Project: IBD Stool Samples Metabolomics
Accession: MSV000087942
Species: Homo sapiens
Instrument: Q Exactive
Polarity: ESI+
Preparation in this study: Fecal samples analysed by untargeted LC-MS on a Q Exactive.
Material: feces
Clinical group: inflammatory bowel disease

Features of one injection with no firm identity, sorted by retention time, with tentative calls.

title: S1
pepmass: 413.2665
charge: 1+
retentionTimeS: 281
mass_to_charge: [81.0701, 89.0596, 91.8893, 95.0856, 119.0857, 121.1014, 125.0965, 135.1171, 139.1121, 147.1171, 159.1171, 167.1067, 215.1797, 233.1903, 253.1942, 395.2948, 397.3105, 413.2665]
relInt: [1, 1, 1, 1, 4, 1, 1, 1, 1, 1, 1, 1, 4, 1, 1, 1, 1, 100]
label: ["C6H9+", null, null, "C7H11+", "C9H11+", "C9H13+", "C8H13O+", "C10H15+", "C9H15O+", "C11H15+", "C12H15+", "C10H15O2+", "C16H23+", "C16H25O+", null, null, null, "C24H38NaO4+ precursor"]
-> Tentatively Apocholic acid, CC(CCC(=O)O)C1CCC2=C3CCC4CC(O)CCC4(C)C3CC(O)C21C (C24H38O4, [M+Na]+). Likely class: Steroids and steroid derivatives. Estimated probability 0.56.
Ranked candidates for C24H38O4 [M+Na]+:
  Apocholic acid, CC(CCC(=O)O)C1CCC2=C3CCC4CC(O)CCC4(C)C3CC(O)C21C, p=56%
  3a,7k-chenodeoxy-cholic-acid, CC(CCC(=O)O)C1CCC2C3C(=O)CC4CC(O)CCC4(C)C3CCC12C, p=15%
  CC(CCC(=O)O)C1CCC2C3CC(=O)C4CC(O)CCC4(C)C3CCC12C, p=7%
  not listed, p=22%

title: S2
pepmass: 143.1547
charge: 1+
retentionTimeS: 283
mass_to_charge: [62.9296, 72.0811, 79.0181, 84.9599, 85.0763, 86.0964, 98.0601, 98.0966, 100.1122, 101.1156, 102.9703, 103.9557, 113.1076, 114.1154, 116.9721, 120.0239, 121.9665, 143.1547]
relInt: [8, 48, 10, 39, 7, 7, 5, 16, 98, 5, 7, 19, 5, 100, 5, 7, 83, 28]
label: [null, "C4H10N+ (C4H9N lost)", null, null, "C4H9N2+ (C4H10 lost)", "C5H12N+ (C3H7N lost)", null, "C6H12N+ (C2H7N lost)", "C6H14N+ (C2H5N lost)", null, null, null, "C6H13N2+ (C2H6 lost)", null, null, null, null, "C8H19N2+ precursor"]
-> Likely formula C8H18N2 ([M+H]+, ion C8H19N2+). Estimated probability 0.80.

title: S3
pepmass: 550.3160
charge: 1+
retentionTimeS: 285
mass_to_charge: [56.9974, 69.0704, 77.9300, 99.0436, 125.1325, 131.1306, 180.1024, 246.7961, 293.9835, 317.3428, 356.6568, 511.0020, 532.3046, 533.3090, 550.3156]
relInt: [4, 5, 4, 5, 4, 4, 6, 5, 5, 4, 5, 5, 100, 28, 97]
label: [null, "C5H9+", null, "C5H7O2+", null, null, "C10H14NO2+", null, null, null, null, null, "C31H43NNaO5+ (H2O lost)", null, "C31H45NNaO6+ precursor"]
-> Ion formula probably C31H45NNaO6+. Estimated probability 0.76.

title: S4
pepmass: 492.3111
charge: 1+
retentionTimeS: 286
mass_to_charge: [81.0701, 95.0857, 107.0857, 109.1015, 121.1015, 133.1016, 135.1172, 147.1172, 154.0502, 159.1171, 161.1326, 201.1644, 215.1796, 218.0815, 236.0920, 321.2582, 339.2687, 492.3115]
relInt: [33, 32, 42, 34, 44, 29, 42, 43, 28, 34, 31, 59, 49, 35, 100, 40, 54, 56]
label: ["C6H9+", "C7H11+", "C8H11+", "C8H13+", "C9H13+", "C10H13+", "C10H15+", "C11H15+", "C7H8NO3+", "C12H15+", "C12H17+", "C15H21+", "C16H23+", "C12H12NO3+", "C12H14NO4+", "C24H33+", "C24H35O+", "C31H42NO4+ precursor"]
-> Likely formula C31H45NO6 ([M+H-2H2O]+, ion C31H42NO4+). Likely class: Steroids and steroid derivatives. Estimated probability 0.86.
Ranked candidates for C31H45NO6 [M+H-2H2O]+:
  CC(CCC(=O)Nc1ccc(O)c(C(=O)O)c1)C1CCC2C3CCC4CC(O)CCC4(C)C3CC(O)C12C (in silico), p=12%
  CC(CCC(=O)Nc1ccc(O)c(C(=O)O)c1)C1CCC2C3C(O)CC4CC(O)CCC4(C)C3CCC12C, p=5%
  not listed, p=83%

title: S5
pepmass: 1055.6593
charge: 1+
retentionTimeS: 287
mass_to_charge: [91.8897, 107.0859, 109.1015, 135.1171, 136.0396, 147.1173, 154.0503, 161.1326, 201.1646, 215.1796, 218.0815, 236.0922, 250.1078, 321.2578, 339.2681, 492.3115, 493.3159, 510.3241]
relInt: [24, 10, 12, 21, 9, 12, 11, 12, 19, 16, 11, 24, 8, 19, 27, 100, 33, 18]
label: [null, "C8H11+", "C8H13+", "C10H15+", "C7H6NO2+", "C11H15+", "C7H8NO3+", "C12H17+", "C15H21+", "C16H23+", "C12H12NO3+", "C12H14NO4+", "C13H16NO4+", "C24H33+", "C24H35O+", "C31H42NO4+", null, "C34H42N2O2+•"]
-> Ion formula probably C62H91N2O12+. Estimated probability 0.86.
Ranked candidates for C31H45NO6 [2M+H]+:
  CC(CCC(=O)Nc1ccc(O)c(C(=O)O)c1)C1CCC2C3CCC4CC(O)CCC4(C)C3CC(O)C12C (in silico), p=12%
  CC(CCC(=O)Nc1ccc(O)c(C(=O)O)c1)C1CCC2C3C(O)CC4CC(O)CCC4(C)C3CCC12C, p=6%
  CC(CCC(=O)c1ccc(O)c(C(=O)O)c1N)C1CCC2C3C(O)CC4CC(O)CCC4(C)C3CCC12C, p=4%
  not listed, p=78%

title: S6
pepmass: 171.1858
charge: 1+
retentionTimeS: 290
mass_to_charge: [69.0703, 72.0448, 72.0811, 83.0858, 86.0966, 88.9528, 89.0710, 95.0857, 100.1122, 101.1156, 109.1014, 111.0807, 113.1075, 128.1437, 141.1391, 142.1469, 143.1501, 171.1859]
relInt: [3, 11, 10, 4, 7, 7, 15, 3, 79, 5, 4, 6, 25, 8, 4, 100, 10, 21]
label: [null, null, "C4H10N+ (C6H13N lost)", "C6H11+ (C4H12N2 lost)", "C5H12N+ (C5H11N lost)", null, null, null, "C6H14N+ (C4H9N lost)", null, null, null, "C6H13N2+ (C4H10 lost)", "C8H18N+ (C2H5N lost)", null, null, null, "C10H23N2+ precursor"]
-> Likely formula C10H22N2 ([M+H]+, ion C10H23N2+). Estimated probability 0.88.
Ranked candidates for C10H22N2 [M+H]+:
  N,N,N',N'-tetraethylethene-1,2-diamine, CCN(C=CN(CC)CC)CC, p=17%
  not listed, p=83%

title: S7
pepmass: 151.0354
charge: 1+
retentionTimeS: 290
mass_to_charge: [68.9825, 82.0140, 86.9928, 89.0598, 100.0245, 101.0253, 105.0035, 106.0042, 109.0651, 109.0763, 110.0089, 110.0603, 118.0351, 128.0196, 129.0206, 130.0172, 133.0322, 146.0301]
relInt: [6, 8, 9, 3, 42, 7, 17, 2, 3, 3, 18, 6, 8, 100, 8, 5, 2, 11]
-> Probably not a sample metabolite as such: magnesium adduct ion, MgC5H7N2O2+. Estimated probability 0.79.

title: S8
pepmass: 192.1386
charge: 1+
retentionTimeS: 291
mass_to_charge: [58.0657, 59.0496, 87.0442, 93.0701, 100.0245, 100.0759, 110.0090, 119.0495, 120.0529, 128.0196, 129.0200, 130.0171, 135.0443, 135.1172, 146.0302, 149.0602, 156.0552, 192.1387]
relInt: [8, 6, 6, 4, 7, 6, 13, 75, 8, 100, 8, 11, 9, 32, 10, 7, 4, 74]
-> Ion formula probably C12H18NO+.
